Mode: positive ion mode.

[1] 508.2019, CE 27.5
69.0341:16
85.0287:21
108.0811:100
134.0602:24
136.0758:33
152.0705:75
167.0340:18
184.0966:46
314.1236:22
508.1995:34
Ion formula probably C21H34NO13+.
Fragment ions: 69.0341: C4H5O+; 85.0287: C4H5O2+; 108.0811: C7H10N+; 134.0602: C8H8NO+; 136.0758: C8H10NO+; 152.0705: C8H10NO2+; 167.0340: C8H7O4+; 184.0966: C9H14NO3+; 314.1236: C14H20NO7+ (loss of C7H14O6); 508.1995: C21H34NO13+ (precursor)

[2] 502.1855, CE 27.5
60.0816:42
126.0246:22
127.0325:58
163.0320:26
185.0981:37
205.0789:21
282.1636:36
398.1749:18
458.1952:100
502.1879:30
Precursor loses CO2 to 458.1952.

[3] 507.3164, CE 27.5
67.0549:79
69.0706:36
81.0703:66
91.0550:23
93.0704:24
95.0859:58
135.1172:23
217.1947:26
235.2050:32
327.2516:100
Small ions: 135.1172 C10H15+, 95.0859 C7H11+, 93.0704 C7H9+, 81.0703 C6H9+.

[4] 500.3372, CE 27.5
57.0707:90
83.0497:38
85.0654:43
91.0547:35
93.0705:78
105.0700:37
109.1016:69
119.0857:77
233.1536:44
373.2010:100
Ion formula probably C30H46NO5+.
Fragment ions: 57.0707: C4H9+; 83.0497: C5H7O+; 85.0654: C5H9O+; 91.0547: C7H7+; 93.0705: C7H9+; 105.0700: C8H9+; 109.1016: C8H13+; 119.0857: C9H11+; 233.1536: C15H21O2+; 373.2010: C22H29O5+ (loss of C8H17N)

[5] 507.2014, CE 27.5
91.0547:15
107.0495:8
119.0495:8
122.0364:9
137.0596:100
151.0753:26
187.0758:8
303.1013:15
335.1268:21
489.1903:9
C29H31O8+; most likely C29H30O8 as [M+H]+. No structure assigned.
Fragment ions: 91.0547: C7H7+; 107.0495: C7H7O+; 119.0495: C8H7O+; 137.0596: C8H9O2+; 151.0753: C9H11O2+; 187.0758: C12H11O2+; 303.1013: C20H15O3+; 489.1903: C29H29O7+ (loss of H2O)

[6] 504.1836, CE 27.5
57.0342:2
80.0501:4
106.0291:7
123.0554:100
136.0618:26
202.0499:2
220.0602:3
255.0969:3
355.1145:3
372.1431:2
Tentative formulas, best first: C21H26N7O8+ 0.09. Small ions: 136.0618 C5H6N5+, 123.0554 C6H7N2O+.

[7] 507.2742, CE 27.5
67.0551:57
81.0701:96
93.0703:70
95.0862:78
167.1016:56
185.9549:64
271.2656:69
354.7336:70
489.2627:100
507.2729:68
Ion formula probably C31H39O6+.
Fragment ions: 67.0551: C5H7+; 81.0701: C6H9+; 93.0703: C7H9+; 95.0862: C7H11+; 489.2627: C31H37O5+ (loss of H2O); 507.2729: C31H39O6+ (precursor)

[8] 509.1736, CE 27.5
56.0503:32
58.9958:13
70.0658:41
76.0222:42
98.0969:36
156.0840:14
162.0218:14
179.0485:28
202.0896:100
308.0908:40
Small ions: 98.0969 C6H12N+.

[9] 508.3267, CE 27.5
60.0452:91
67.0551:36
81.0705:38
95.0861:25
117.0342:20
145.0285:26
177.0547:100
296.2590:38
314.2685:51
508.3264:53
C28H46NO7+; most likely C28H45NO7 as [M+H]+. No structure assigned.
Fragment ions: 60.0452: C2H6NO+; 67.0551: C5H7+; 81.0705: C6H9+; 95.0861: C7H11+; 117.0342: C8H5O+; 145.0285: C9H5O2+; 177.0547: C10H9O3+; 296.2590: C18H34NO2+; 314.2685: C18H36NO3+ (loss of C10H10O4); 508.3264: C28H46NO7+ (precursor)

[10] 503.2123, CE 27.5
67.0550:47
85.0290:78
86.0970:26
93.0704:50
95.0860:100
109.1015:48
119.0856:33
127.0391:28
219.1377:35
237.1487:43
Small ions: 127.0391 C6H7O3+, 119.0856 C9H11+, 109.1015 C8H13+, 95.0860 C7H11+, 93.0704 C7H9+, 86.0970 C5H12N+, 85.0290 C4H5O2+.

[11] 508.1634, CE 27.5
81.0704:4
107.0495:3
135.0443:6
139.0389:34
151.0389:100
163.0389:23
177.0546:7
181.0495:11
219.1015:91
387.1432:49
Tentative formulas, best first: C24H30NO9S+ 0.80. Assuming C24H30NO9S+: fragment formulas: 387.1432 C21H23O7+, 219.1015 C13H15O3+, 181.0495 C9H9O4+, 177.0546 C10H9O3+, 163.0389 C9H7O3+, 151.0389 C8H7O3+, 139.0389 C7H7O3+, 135.0443 C8H7O2+.

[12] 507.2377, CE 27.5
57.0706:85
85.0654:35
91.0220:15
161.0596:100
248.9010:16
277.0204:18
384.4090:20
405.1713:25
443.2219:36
Ion formula probably C30H35O7+.
Fragment ions: 57.0706: C4H9+; 85.0654: C5H9O+; 161.0596: C10H9O2+; 405.1713: C25H25O5+ (loss of C5H10O2); 443.2219: C29H31O4+ (loss of CH2O2 + H2O)

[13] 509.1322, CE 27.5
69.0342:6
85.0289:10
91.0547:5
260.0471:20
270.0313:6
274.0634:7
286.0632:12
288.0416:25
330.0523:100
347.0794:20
Tentative formulas, best first: C22H26N2O10P+ 0.43. Precursor loses C6H10O5 to 347.0794. Small ions: 91.0547 C7H7+, 85.0289 C4H5O2+.

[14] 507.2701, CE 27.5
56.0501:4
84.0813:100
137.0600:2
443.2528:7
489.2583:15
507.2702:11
Ion formula probably C26H39N2O8+.
Fragment ions: 56.0501: C3H6N+; 84.0813: C5H10N+; 507.2702: C26H39N2O8+ (precursor)

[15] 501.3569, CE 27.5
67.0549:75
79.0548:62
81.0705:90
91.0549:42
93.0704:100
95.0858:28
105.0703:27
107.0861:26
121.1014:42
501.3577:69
Ion formula probably C31H49O5+.
Fragment ions: 67.0549: C5H7+; 79.0548: C6H7+; 81.0705: C6H9+; 91.0549: C7H7+; 93.0704: C7H9+; 95.0858: C7H11+; 105.0703: C8H9+; 107.0861: C8H11+; 121.1014: C9H13+; 501.3577: C31H49O5+ (precursor)

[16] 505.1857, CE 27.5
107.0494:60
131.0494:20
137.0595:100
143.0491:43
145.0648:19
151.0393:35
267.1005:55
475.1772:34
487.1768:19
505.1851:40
Ion formula probably C29H29O8+.
Fragment ions: 107.0494: C7H7O+; 131.0494: C9H7O+; 137.0595: C8H9O2+; 143.0491: C10H7O+; 145.0648: C10H9O+; 151.0393: C8H7O3+; 475.1772: C28H27O7+ (loss of CH2O); 487.1768: C29H27O7+ (loss of H2O); 505.1851: C29H29O8+ (precursor)

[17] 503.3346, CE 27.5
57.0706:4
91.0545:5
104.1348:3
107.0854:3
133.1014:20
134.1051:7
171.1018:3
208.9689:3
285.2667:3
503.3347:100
Tentatively Brassinolide, CC(C)C(C)C(O)C(O)C(C)C1CCC2C3COC(=O)C4CC(O)C(O)CC4(C)C3CCC12C or a related isomer (C28H48O6, [M+Na]+).
Fragment ions: 57.0706: C4H9+; 91.0545: C7H7+; 107.0854: C8H11+; 133.1014: C10H13+; 171.1018: C9H15O3+; 503.3347: C28H48NaO6+ (precursor)
Chance of each structure for C28H48O6 [M+Na]+: 39% Brassinolide, CC(C)C(C)C(O)C(O)C(C)C1CCC2C3COC(=O)C4CC(O)C(O)CC4(C)C3CCC12C; 61% not listed

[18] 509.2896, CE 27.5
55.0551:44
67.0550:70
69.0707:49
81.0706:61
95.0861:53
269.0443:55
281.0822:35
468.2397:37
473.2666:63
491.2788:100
Ion formula probably C31H41O6+.
Fragment ions: 55.0551: C4H7+; 67.0550: C5H7+; 69.0707: C5H9+; 81.0706: C6H9+; 95.0861: C7H11+; 269.0443: C15H9O5+; 491.2788: C31H39O5+ (loss of H2O)

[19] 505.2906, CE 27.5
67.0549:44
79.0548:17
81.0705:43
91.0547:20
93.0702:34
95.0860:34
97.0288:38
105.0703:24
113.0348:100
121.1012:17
Tentatively CCC=CCC=CCC=CCCCCCCCC(=O)OCC1OC(n2ccc(=O)[nH]c2=O)C(O)C1O or a related isomer (C27H40N2O7, [M+H]+). Likely class: Pyrimidine nucleosides.
Fragment ions: 67.0549: C5H7+; 79.0548: C6H7+; 81.0705: C6H9+; 91.0547: C7H7+; 93.0702: C7H9+; 95.0860: C7H11+; 97.0288: C5H5O2+; 105.0703: C8H9+; 113.0348: C4H5N2O2+; 121.1012: C9H13+
Chance of each structure for C27H40N2O7 [M+H]+: 22% CCC=CCC=CCC=CCCCCCCCC(=O)OCC1OC(n2ccc(=O)[nH]c2=O)C(O)C1O; 78% not listed

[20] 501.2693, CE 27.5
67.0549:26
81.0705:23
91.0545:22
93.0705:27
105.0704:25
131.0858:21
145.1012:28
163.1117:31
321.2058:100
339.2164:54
C25H41O10+; most likely C25H40O10 as [M+H]+. No structure assigned. Likely class: Fatty Acyls.
Fragment ions: 67.0549: C5H7+; 81.0705: C6H9+; 91.0545: C7H7+; 93.0705: C7H9+; 105.0704: C8H9+; 131.0858: C10H11+; 145.1012: C11H13+; 163.1117: C11H15O+; 321.2058: C19H29O4+ (loss of C6H12O6); 339.2164: C19H31O5+ (loss of C6H10O5)

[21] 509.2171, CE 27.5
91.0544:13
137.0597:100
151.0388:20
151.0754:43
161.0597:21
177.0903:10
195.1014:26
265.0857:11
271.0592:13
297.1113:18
C29H33O8+; most likely C29H32O8 as [M+H]+. No structure assigned.
Fragment ions: 91.0544: C7H7+; 137.0597: C8H9O2+; 151.0388: C8H7O3+; 151.0754: C9H11O2+; 161.0597: C10H9O2+; 177.0903: C11H13O2+; 195.1014: C11H15O3+; 265.0857: C17H13O3+

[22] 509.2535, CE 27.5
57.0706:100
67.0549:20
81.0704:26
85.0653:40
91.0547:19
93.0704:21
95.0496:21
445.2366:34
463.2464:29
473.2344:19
Ion formula probably C30H37O7+.
Fragment ions: 57.0706: C4H9+; 67.0549: C5H7+; 81.0704: C6H9+; 85.0653: C5H9O+; 91.0547: C7H7+; 93.0704: C7H9+; 95.0496: C6H7O+; 445.2366: C29H33O4+ (loss of CH2O2 + H2O); 473.2344: C30H33O5+ (loss of 2 H2O)

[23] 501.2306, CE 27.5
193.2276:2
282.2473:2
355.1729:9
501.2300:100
Ion formula probably C22H38NaO11+.
Fragment ions: 355.1729: C16H28NaO7+ (loss of C6H10O4); 501.2300: C22H38NaO11+ (precursor)

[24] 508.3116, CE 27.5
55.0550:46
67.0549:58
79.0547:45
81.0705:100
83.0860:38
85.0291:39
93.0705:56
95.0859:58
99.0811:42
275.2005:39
C24H46NO10+; most likely C24H42O10 as [M+NH4]+. No structure assigned.
Fragment ions: 55.0550: C4H7+; 67.0549: C5H7+; 79.0547: C6H7+; 81.0705: C6H9+; 83.0860: C6H11+; 85.0291: C4H5O2+; 93.0705: C7H9+; 95.0859: C7H11+; 99.0811: C6H11O+; 275.2005: C18H27O2+

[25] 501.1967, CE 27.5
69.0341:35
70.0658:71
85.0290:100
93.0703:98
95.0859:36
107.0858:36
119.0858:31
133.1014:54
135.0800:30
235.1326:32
Small ions: 133.1014 C10H13+, 119.0858 C9H11+, 107.0858 C8H11+, 95.0859 C7H11+, 93.0703 C7H9+, 85.0290 C4H5O2+.

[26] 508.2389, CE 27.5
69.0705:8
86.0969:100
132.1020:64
Tentative formulas, best first: C22H38NO12+ 0.88. Small ions: 132.1020 C6H14NO2+, 86.0969 C5H12N+.

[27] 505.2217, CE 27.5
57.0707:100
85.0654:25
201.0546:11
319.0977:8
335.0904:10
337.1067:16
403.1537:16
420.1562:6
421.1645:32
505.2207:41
Ion formula probably C30H33O7+.
Fragment ions: 57.0707: C4H9+; 85.0654: C5H9O+; 201.0546: C12H9O3+; 319.0977: C20H15O4+ (loss of C10H18O3); 337.1067: C20H17O5+ (loss of C10H16O2); 403.1537: C25H23O5+ (loss of C5H10O2); 421.1645: C25H25O6+ (loss of C5H8O); 505.2207: C30H33O7+ (precursor)

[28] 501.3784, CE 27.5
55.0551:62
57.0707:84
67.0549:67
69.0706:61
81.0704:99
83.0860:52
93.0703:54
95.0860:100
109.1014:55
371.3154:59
Small ions: 109.1014 C8H13+, 95.0860 C7H11+, 93.0703 C7H9+, 83.0860 C6H11+, 81.0704 C6H9+.

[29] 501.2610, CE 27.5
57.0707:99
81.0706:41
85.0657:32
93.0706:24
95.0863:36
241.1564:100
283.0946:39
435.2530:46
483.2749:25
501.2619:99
No confident match or formula.

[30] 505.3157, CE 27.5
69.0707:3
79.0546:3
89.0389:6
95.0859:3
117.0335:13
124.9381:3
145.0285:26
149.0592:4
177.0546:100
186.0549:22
Ion formula probably C29H45O7+.
Fragment ions: 89.0389: C7H5+; 117.0335: C8H5O+; 145.0285: C9H5O2+; 149.0592: C9H9O2+; 177.0546: C10H9O3+
Chance of each structure: 6% COc1cc(C=CC(=O)OCCCCCCCCCCCCCCC2C(=O)OC(C)C2O)ccc1O as [M+H]+ (in silico); 6% COc1cc(C=CC(=O)OCCCCCCCCCCCCCCCC(=O)OC(CO)CO)ccc1O as [M+H-H2O]+; 88% not listed

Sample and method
Organism listed for the study: Ginkgo biloba
Mass spectrometer: Q Exactive
Title: Reference metabolome of Ginkgo biloba, several tissues, redundant spectra removed
